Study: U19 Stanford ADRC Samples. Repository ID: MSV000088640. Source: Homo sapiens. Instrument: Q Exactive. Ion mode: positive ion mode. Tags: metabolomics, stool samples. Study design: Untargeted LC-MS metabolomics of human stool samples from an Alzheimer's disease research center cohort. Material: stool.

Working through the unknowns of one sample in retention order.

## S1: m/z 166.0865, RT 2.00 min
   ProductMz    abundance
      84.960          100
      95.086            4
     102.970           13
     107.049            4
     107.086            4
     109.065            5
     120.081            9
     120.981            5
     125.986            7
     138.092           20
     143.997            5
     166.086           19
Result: Composition C9H12NO2+; not identified further. Some main peaks are unassigned, so the spectrum may be mixed.

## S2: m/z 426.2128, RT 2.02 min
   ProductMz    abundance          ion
      55.055           16      C4H7+
      70.066           18     C4H8N+
      87.026           17
      91.892           20
     100.039           17   C4H6NO2+
     101.060           25    C5H9O2+
     104.071           22  C4H10NO2+
     104.107           15   C5H14NO+
     107.049           31     C7H7O+
     110.097           14    C7H12N+
     122.060           83    C7H8NO+
     126.092           61   C7H12NO+
     128.053           53
     144.102           94  C7H14NO2+
     150.092           21   C9H12NO+
     156.102           24  C8H14NO2+
     160.007           16
     160.043           37
     164.071           60  C9H10NO2+
     167.071           93   C9H11O3+
     174.059           95
     184.073           26  C9H12O4+•
     189.070          100     C15H9+
     191.085           31    C15H11+
     208.061           13 C10H10NO4+
     208.097           16 C11H14NO3+
     237.124           14
     241.094           15 C11H15NO5+•
     267.097           15
     271.166           22
     283.165           75
     305.099           14
     309.181           85
     323.106           44
     349.087           18
     419.680           14
Result: Tentative composition C21H32NO8+. This scan alone may not settle the call. Estimated probability 0.77.

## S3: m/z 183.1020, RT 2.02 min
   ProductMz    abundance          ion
      55.055            4 C4H7+ (C6H8O3 lost)
      71.049            9 C4H7O+ (C6H8O2 lost)
      72.937           11
      81.070            9 C6H9+ (C4H6O3 lost)
      83.086            5 C6H11+ (C4H4O3 lost)
      84.960            4
      90.948            5
      93.070           17 C7H9+ (C3H6O3 lost)
      95.049            5 C6H7O+ (C4H8O2 lost)
      95.086           23 C7H11+ (C3H4O3 lost)
      97.065           15 C6H9O+ (C4H6O2 lost)
      99.044           55 C5H7O2+ (C5H8O lost)
     100.047            4
     101.060            3
     109.065            5 C7H9O+ (C3H6O2 lost)
     109.101            8 C8H13+ (C2H2O3 lost)
     113.964          100
     119.086           11 C9H11+ (CH2O2 + H2O lost)
     123.044            4 C7H7O2+ (C3H8O lost)
     123.081           33 C8H11O+ (C2H4O2 lost)
     124.084            3
     125.060           45 C7H9O2+ (C3H6O lost)
     126.092           21
     127.076           11 C7H11O2+ (C3H4O lost)
     131.975           24
     137.060            4 C8H9O2+ (C2H6O lost)
     137.096           28 C9H13O+ (CH2O2 lost)
     138.092           23
     141.091            7 C8H13O2+ (C2H2O lost)
     141.959           23
     147.081           13 C10H11O+ (2 H2O lost)
     155.107           18 C9H15O2+ (CO lost)
     159.969           15
     165.091           39 C10H13O2+ (H2O lost)
     166.086           64
     183.102           31 C10H15O3+ (precursor)
Result: Ion C10H15O3+, likely [M+H]+ of C10H14O3; structure open. This scan alone may not settle the call. Estimated probability 0.79.

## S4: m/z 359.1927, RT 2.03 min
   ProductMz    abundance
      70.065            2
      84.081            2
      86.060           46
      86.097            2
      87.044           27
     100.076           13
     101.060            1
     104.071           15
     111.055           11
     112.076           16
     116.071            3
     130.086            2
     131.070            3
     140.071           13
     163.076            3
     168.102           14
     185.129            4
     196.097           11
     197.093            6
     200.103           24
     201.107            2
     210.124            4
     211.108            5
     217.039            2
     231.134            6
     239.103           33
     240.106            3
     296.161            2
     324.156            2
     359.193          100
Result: Ranked ion formulas (unconfirmed): C15H27N4O6+ 0.54. Top candidate: [M+H]+ of C15H26N4O6. Under C15H27N4O6+: fragment formulas: 239.103 C11H15N2O4+, 231.134 C10H19N2O4+, 211.108 C10H15N2O3+, 210.124 C10H16N3O2+, 200.103 C8H14N3O3+, 197.093 C9H13N2O3+, 196.097 C10H14NO3+, 185.129 C9H17N2O2+, 168.102 C9H14NO2+, 163.076 C10H11O2+, 140.071 C7H10NO2+, 131.070 C6H11O3+, 130.086 C6H12NO2+, 116.071 C5H10NO2+, 112.076 C6H10NO+, 111.055 C5H7N2O+, 104.071 C4H10NO2+, 100.076 C5H10NO+, 87.044 C4H7O2+, 86.097 C5H12N+, 86.060 C4H8NO+, 84.081 C5H10N+.

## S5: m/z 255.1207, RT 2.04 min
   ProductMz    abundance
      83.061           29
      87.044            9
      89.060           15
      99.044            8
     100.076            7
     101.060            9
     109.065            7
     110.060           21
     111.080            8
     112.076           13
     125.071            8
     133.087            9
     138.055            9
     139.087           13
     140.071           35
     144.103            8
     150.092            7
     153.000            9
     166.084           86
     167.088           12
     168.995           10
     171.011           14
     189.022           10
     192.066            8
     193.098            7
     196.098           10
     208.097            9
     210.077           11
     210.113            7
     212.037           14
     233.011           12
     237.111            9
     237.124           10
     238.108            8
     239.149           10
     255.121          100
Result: Tentative composition C11H20NaO5+. This spectrum alone may not be enough to confirm it.

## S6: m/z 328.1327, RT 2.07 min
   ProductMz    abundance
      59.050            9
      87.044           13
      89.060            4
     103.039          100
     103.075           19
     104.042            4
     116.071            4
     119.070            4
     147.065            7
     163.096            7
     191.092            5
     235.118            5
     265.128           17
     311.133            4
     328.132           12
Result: Small ions: 103.075 C5H11O2+, 103.039 C4H7O3+, 87.044 C4H7O2+, 59.050 C3H7O+. Ranked ion formulas (unconfirmed): C14H22N3O4S+ 0.18.

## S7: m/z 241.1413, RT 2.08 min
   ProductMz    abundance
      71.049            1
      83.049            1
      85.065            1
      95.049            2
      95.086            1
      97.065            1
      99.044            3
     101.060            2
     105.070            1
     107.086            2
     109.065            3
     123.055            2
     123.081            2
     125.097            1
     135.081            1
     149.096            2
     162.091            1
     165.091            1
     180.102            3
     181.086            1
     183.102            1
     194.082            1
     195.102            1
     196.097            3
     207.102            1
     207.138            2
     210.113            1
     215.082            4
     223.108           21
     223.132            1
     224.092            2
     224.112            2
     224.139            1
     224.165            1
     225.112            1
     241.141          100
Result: Small ions: 101.060 C5H9O2+, 85.065 C5H9O+.

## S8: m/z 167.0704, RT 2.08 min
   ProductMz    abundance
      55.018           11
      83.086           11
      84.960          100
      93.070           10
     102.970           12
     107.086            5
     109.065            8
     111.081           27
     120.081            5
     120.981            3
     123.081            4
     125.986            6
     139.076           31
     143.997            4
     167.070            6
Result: Composition C9H11O3+; not identified further. Some main peaks are unassigned, so the spectrum may be mixed.

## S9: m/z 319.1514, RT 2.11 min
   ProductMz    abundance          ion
      70.065            5     C4H8N+
      95.049            4
      99.044            5    C5H7O2+
     100.076            5   C5H10NO+
     101.060            5    C5H9O2+
     109.065            4     C7H9O+
     111.055            3
     141.091            3
     160.043           10
     167.107            4
     173.096            3
     208.097            4
     231.076            8 C12H11N2O3+ (C2H8N4 lost)
     231.138            8
     233.139            8 C12H17N4O+ (C2H2N2O2 lost)
     249.149           19 C13H19N3O2+•
     259.119           21 C13H15N4O2+ (CH4N2O lost)
     260.122            3
     267.159           10
     277.130          100 C13H17N4O3+ (CH2N2 lost)
     278.133           16
     284.114            7 C14H14N5O2+ (H2O + NH3 lost)
     302.125           54 C14H16N5O3+ (NH3 lost)
     303.128            7
     319.151           85 C14H19N6O3+ (precursor)
Result: Tentative composition C14H19N6O3+. This scan alone may not settle the call. Estimated probability 0.74.

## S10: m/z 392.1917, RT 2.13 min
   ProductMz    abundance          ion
      55.055            5      C4H7+
      57.070            8      C4H9+
      71.086           11     C5H11+
      84.081            5
      91.892            4
     101.060            5    C5H9O2+
     129.103            4
     137.060            6    C8H9O2+
     149.024          100    C8H5O3+
     149.060            5    C9H9O2+
     150.027           17
     153.055            6    C8H9O3+
     167.034            9    C8H7O4+
     185.081           30   C9H13O4+
     257.092            4
     275.103            4
     392.187            8
Result: Tentative composition C17H30NO9+. Estimated probability 0.60.

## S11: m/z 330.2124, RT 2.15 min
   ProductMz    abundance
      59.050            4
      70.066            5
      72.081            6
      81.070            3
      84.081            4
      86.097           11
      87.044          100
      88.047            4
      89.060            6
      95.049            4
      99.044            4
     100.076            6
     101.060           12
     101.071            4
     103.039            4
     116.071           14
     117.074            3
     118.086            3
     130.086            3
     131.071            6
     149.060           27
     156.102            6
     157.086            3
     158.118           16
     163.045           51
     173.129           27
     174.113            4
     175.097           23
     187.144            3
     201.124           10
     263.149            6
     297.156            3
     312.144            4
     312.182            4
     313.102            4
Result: Small ions: 173.129 C8H17N2O2+, 116.071 C5H10NO2+, 101.060 C5H9O2+, 100.076 C5H10NO+, 89.060 C4H9O2+, 87.044 C4H7O2+, 86.097 C5H12N+, 72.081 C4H10N+.

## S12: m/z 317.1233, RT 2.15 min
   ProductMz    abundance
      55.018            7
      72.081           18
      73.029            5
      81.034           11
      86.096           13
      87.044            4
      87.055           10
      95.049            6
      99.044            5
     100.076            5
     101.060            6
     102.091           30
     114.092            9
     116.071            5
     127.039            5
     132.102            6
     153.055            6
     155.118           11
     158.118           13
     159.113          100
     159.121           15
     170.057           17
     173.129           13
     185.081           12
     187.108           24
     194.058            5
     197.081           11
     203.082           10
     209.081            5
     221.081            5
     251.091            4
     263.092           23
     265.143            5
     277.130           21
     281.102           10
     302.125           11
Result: Losses from the precursor: 3 H2O to 263.092, C5H8O4 to 185.081. Small ions: 159.113 C7H15N2O2+, 158.118 C8H16NO2+, 155.118 C8H15N2O+, 153.055 C8H9O3+, 132.102 C6H14NO2+, 116.071 C5H10NO2+, 114.092 C6H12NO+, 102.091 C5H12NO+, 101.060 C5H9O2+, 99.044 C5H7O2+, 95.049 C6H7O+, 87.055 C3H7N2O+, 86.096 C5H12N+, 81.034 C5H5O+, 73.029 C3H5O2+, 72.081 C4H10N+, 55.018 C3H3O+.

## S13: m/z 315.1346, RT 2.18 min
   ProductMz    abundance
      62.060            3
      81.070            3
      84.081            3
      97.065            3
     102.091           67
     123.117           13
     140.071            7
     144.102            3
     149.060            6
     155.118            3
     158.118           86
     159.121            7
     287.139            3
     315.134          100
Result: Composition C17H19N2O4+; not identified further.

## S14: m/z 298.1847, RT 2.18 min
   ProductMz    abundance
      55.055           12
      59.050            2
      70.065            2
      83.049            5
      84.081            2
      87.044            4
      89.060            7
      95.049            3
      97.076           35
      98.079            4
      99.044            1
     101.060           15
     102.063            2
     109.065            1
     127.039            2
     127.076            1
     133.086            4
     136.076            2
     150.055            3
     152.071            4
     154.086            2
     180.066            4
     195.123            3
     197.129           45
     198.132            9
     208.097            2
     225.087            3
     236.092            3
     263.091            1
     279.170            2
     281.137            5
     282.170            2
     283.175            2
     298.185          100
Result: Tentative composition C15H25N2O4+. The selected precursor is its M+1 isotope peak. Estimated probability 0.69.

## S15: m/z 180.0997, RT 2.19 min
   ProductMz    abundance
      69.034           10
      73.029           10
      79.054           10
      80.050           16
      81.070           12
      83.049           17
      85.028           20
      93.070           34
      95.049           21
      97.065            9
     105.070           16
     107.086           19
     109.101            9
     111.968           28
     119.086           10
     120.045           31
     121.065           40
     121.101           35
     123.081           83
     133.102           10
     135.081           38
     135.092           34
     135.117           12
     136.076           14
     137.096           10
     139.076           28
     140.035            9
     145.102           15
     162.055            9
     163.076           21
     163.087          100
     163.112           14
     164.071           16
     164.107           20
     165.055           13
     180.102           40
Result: Composition C8H15NNaO2+; not identified further. This ion alone may not settle the call.

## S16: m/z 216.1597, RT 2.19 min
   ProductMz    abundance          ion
      69.070           28 C5H9+ (C6H13NO3 lost)
      71.049           14 C4H7O+ (C7H15NO2 lost)
      72.081           18 C4H10N+ (C7H12O3 lost)
      79.054           15 C6H7+ (C5H15NO3 lost)
      93.070           22 C7H9+ (C4H13NO3 lost)
      97.065           30 C6H9O+ (C5H13NO2 lost)
      99.044           34 C5H7O2+ (C6H15NO lost)
     100.076           13 C5H10NO+ (C6H12O2 lost)
     107.086           13 C8H11+ (C3H11NO3 lost)
     111.081           34 C7H11O+ (C4H11NO2 lost)
     115.076           14 C6H11O2+ (C5H11NO lost)
     121.065           27 C8H9O+ (C3H13NO2 lost)
     123.081           14 C8H11O+ (C3H11NO2 lost)
     125.060           98
     135.081           25 C9H11O+ (C2H11NO2 lost)
     137.096           14 C9H13O+ (C2H9NO2 lost)
     138.092           48 C8H12NO+ (C3H10O2 lost)
     139.076           54 C8H11O2+ (C3H11NO lost)
     141.055           12
     143.071           56 C7H11O3+ (C4H11N lost)
     149.060           18
     153.091           19 C9H13O2+ (C2H9NO lost)
     155.107           20 C9H15O2+ (C2H7NO lost)
     163.076           15
     165.091           28
     166.086           38
     167.071           46
     170.118           15 C9H16NO2+ (C2H6O lost)
     180.139           12 C11H18NO+ (2 H2O lost)
     181.086           26
     183.102          100
     184.097           14
     198.149           23 C11H20NO2+ (H2O lost)
     199.097           33
     199.123           12
     216.160           36 C11H22NO3+ (precursor)
Result: Composition C11H22NO3+; not identified further. Estimated probability 0.98.
